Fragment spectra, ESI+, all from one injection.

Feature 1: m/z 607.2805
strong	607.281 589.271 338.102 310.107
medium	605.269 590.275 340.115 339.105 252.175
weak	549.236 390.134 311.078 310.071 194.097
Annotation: Best ion formula, uncertain: C37H39N2O6+. (p = 0.74). tR 9.5 min.
Peak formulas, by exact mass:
- 607.281: C37H39N2O6+ (precursor)
- 589.271: C37H37N2O5+ loss of H2O
- 549.236: C34H33N2O5+ loss of C3H6O
- 390.134: C23H20NO5+
- 340.115: C19H18NO5+
- 338.102: C19H16NO5+
- 310.107: C18H16NO4+
- 310.071: C17H12NO5+
- 252.175: C18H22N+
- 194.097: C14H12N+

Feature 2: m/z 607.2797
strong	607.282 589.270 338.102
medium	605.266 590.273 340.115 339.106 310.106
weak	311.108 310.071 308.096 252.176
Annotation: Best ion formula, uncertain: C37H39N2O6+. (p = 0.74). tR 9.5 min.
Peak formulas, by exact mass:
- 607.282: C37H39N2O6+ (precursor)
- 589.270: C37H37N2O5+ loss of H2O
- 340.115: C19H18NO5+
- 338.102: C19H16NO5+
- 310.106: C18H16NO4+
- 310.071: C17H12NO5+

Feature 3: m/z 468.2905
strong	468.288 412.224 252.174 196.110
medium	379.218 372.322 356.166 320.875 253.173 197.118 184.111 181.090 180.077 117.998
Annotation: Losses from the precursor: C4H8 to 412.224. Formula candidates: C22H47NO5PS+ (79% of fragment height). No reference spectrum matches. tR 9.5 min.

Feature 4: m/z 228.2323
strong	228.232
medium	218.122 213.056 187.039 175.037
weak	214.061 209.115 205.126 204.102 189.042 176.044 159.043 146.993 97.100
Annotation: The ion is C14H30NO+. This scan alone may not settle the call. tR 9.5 min.

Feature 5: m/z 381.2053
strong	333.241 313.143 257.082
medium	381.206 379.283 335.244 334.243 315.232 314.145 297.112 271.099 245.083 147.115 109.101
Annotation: Ion C24H29O4+, likely [M+H]+ of C24H28O4; structure open. tR 9.5 min.

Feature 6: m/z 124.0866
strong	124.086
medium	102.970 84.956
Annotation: The ion is C6H10N3+. This scan alone may not settle the call. tR 9.5 min.

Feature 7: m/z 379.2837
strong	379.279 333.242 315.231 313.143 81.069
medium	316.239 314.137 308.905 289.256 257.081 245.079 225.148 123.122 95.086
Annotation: Best ion formula, uncertain: C23H39O4+. (p = 0.85). tR 9.5 min.
Peak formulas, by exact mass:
- 379.279: C23H39O4+ (precursor)
- 333.242: C21H33O3+ loss of C2H6O
- 315.231: C21H31O2+ loss of C2H8O2
- 225.148: C13H21O3+
- 95.086: C7H11+
- 81.069: C6H9+
Chance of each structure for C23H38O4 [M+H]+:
- 11% Meteneprost, C=C1CC(O)C(C=CC(O)C(C)(C)CCCC)C1CC=CCCCC(=O)O
- 4% CCOC(=O)C1(C)CCCC2(C)C1CCC13CC(C)(CCC21)C(O)C3CO
- 85% other

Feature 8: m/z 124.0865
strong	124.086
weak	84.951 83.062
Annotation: The ion is C6H10N3+. This scan alone may not settle the call. tR 9.5 min.

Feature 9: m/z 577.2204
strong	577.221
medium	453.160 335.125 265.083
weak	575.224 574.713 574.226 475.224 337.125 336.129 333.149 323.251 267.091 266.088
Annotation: Ion C34H34NaO7+, likely [M+Na]+ of C34H34O7; structure open. Class: Coumarins and derivatives. This scan alone may not settle the call. (p = 0.92). tR 9.6 min.
Peak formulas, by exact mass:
- 577.221: C34H34NaO7+ (precursor)
- 333.149: C22H21O3+
Chance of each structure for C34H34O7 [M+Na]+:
- 11% C=CC(C)(C)c1c2c3c(c4ccc(=O)oc14)OC(C)(C=Cc1c(OC)ccc4ccc(=O)oc14)CC3CC(C)(C)O2
- 6% C=CC(C)(C)c1c2c3c(c4ccc(=O)oc14)OC(C)(C=Cc1cc4ccc(=O)oc4cc1OC)CC3CC(C)(C)O2 (in silico)
- 83% other

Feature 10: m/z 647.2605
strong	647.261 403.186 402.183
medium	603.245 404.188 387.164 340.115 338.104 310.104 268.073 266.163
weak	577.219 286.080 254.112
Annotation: Ion C38H40NaO8+, likely [M+Na]+ of C38H40O8; structure open. Class: Coumarins and derivatives. This scan alone may not settle the call. (p = 0.91). tR 9.6 min.
Chance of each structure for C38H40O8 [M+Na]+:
- 27% C=CC(C)(C)c1cc2c(OC3c4c(ccc5ccc(=O)oc45)OC(C)(C)C3O)c3c(c(C(C)(C)C=C)c2oc1=O)OC(C)(C)C=C3
- 73% other

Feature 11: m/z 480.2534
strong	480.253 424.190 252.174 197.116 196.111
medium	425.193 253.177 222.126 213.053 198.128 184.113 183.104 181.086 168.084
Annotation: Losses from the precursor: C4H8 to 424.190. Formula candidates: C24H38N3O5S+ (97% of fragment height). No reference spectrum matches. tR 9.6 min.

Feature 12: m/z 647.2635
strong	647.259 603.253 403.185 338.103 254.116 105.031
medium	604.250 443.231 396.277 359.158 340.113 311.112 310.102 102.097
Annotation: Ion C38H40NaO8+, likely [M+Na]+ of C38H40O8; structure open. Class: Coumarins and derivatives. This scan alone may not settle the call. (p = 0.90). tR 9.6 min.
Peak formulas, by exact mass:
- 647.259: C38H40NaO8+ (precursor)
- 443.231: C31H32NaO+
- 403.185: C24H28NaO4+
- 359.158: C22H24NaO3+
- 105.031: C5H6NaO+
Chance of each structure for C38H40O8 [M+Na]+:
- 24% C=CC(C)(C)c1cc2c(OC3c4c(ccc5ccc(=O)oc45)OC(C)(C)C3O)c3c(c(C(C)(C)C=C)c2oc1=O)OC(C)(C)C=C3
- 76% other

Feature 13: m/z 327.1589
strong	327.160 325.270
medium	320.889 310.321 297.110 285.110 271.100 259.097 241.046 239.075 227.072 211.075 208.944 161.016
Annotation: Best ion formula, uncertain: C20H23O4+. tR 9.7 min.

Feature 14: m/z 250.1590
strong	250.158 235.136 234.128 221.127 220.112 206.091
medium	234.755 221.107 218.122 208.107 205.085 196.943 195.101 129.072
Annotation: Best ion formula, uncertain: C18H20N+. tR 9.7 min.

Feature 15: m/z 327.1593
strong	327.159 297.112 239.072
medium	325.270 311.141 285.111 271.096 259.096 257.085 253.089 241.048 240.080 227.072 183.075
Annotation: Losses from the precursor: C3H6 to 285.111, C4H8 to 271.096, C5H8 to 259.096. Formula candidates: C21H19N4+ (72% of fragment height). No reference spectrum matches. tR 9.7 min.

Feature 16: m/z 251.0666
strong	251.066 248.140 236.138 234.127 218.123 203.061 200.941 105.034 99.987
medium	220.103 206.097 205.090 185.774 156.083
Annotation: The ion is C14H12NaO3+. This ion alone may not settle the call. tR 9.7 min.

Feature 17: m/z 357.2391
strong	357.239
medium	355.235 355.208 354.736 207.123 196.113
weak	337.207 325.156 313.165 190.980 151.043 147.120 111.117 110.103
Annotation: The ion is C21H34NaO3+. This ion alone may not settle the call. tR 9.7 min.

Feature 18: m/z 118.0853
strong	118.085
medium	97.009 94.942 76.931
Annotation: Best ion formula, uncertain: C5H12NO2+. This scan alone may not settle the call. tR 9.7 min.

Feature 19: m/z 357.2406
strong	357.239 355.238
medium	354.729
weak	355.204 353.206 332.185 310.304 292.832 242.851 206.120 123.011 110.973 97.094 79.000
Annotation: The ion is C21H34NaO3+. This ion alone may not settle the call. tR 9.7 min.

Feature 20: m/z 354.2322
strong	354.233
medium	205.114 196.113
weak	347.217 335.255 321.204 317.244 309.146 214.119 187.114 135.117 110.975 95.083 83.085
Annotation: Fragments with one fitting formula: 135.117 C10H15+, 83.085 C6H11+. No confident formula. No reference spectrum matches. tR 9.7 min.

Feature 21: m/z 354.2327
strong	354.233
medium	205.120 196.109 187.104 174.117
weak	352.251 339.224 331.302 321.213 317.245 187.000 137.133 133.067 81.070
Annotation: Fragments with one fitting formula: 137.133 C10H17+, 81.070 C6H9+. No confident formula. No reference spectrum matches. tR 9.7 min.

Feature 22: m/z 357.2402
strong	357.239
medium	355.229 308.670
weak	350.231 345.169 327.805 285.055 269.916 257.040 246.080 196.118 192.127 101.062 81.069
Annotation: The ion is C21H34NaO3+. This ion alone may not settle the call. tR 9.8 min.

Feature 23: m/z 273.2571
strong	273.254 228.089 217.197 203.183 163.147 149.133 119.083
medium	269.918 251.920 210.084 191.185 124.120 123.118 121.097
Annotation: The ion is C20H33+. tR 9.8 min.

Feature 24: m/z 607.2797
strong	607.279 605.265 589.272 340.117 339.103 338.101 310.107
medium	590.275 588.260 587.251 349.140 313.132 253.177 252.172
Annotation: Best ion formula, uncertain: C37H39N2O6+. (p = 0.74). tR 9.8 min.
Peak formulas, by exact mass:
- 607.279: C37H39N2O6+ (precursor)
- 589.272: C37H37N2O5+ loss of H2O
- 340.117: C19H18NO5+
- 338.101: C19H16NO5+
- 313.132: C21H17N2O+
- 310.107: C18H16NO4+
- 253.177: C10H25N2O5+
- 252.172: C18H22N+

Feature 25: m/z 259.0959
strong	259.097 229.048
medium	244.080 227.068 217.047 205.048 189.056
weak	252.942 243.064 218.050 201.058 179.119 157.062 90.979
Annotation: Ion C15H15O4+, likely [M+H]+ of C15H14O4; structure open. Class: Coumarins and derivatives. (p = 0.89). tR 9.9 min.
Peak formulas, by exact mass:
- 259.097: C15H15O4+ (precursor)
- 243.064: C14H11O4+ loss of CH4
- 229.048: C13H9O4+ loss of C2H6
- 227.068: C14H11O3+ loss of CH4O
- 217.047: C12H9O4+ loss of C3H6
- 205.048: C11H9O4+ loss of C4H6

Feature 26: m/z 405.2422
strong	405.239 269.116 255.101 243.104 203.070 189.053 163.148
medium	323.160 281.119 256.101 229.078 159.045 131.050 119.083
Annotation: Fragments with one fitting formula: 163.148 C12H19+. No confident formula. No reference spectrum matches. tR 10.0 min.

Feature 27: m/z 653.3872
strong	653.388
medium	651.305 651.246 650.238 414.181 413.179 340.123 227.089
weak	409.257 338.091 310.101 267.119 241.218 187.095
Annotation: The ion is C33H58NaO11+. This scan alone may not settle the call. tR 10.1 min.

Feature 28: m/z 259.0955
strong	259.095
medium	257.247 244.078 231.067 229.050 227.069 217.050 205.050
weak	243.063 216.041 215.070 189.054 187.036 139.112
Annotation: Ion C15H15O4+, likely [M+H]+ of C15H14O4; structure open. tR 10.1 min.

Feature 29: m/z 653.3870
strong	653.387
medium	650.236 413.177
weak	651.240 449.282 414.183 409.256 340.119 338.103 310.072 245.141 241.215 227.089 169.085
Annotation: Ion C33H58NaO11+, likely [M+Na]+ of C33H58O11; structure open. This scan alone may not settle the call. (p = 0.85). tR 10.1 min.
Peak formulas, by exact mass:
- 653.387: C33H58NaO11+ (precursor)
- 449.282: C24H42NaO6+
- 241.215: C15H29O2+
- 169.085: C9H13O3+

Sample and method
Species: Citrus sinensis
MS platform: maXis 4G
Preparation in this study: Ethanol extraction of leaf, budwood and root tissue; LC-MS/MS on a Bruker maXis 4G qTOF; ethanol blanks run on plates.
Strain: Valencia scion
Disease rating: 3
Extract: ethanol
Material: Roots
Genotype: rootstock Swingle
Setting: orchard grove
Title: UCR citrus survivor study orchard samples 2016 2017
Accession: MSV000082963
